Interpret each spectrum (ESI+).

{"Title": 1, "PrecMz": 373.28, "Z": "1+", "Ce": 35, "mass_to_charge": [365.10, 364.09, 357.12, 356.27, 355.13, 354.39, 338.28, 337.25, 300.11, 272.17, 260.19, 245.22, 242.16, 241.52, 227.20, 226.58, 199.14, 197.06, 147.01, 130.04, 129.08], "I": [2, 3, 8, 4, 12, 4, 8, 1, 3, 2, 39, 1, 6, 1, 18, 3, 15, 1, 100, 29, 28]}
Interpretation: Best ion formula, uncertain: C18H37N4O4+. The call may need more than this one scan. Eluted at 954 s.

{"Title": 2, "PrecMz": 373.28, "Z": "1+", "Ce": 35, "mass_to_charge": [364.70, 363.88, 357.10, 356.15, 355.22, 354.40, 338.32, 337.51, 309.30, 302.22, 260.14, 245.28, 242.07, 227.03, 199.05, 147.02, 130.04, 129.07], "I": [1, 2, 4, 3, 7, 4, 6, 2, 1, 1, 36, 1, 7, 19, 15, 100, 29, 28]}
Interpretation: Best ion formula, uncertain: C18H37N4O4+. The call may need more than this one scan. Eluted at 1016 s.

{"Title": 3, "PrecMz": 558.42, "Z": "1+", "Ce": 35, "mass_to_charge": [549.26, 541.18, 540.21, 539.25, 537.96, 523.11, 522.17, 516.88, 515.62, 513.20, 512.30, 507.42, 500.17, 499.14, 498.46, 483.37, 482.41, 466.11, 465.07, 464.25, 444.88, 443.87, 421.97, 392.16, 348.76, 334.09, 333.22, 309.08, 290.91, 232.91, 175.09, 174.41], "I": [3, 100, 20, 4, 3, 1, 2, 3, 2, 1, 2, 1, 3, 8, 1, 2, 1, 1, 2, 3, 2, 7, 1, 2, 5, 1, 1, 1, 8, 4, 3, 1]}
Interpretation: Best ion formula, uncertain: C27H60NO10+. The call may need more than this one scan. Eluted at 3400 s.

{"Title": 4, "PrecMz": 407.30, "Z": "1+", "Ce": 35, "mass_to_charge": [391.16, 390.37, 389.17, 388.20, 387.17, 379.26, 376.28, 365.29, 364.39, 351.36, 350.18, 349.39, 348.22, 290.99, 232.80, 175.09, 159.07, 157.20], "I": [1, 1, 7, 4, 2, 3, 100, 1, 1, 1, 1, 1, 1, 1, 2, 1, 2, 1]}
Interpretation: Best ion formula, uncertain: C21H43O7+. The call may need more than this one scan. Eluted at 3507 s.

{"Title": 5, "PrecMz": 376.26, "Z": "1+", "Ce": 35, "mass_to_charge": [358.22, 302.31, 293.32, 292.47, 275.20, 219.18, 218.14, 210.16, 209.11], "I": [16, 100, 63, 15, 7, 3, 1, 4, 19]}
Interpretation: Best ion formula, uncertain: C21H34N3O3+. The call may need more than this one scan. Eluted at 3510 s.

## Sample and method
Source: Homo sapiens
Acquired on: Thermo LTQ XL
Material: sweat
Method: gel loaded with 2ug_Protein
Fraction: gel slice P
Treatment: exercise on treadmill
This injection: chromatography: Reversed phase; Easy-Spray PepMap 50µm x 150µm, 100Å, 2µm
Title: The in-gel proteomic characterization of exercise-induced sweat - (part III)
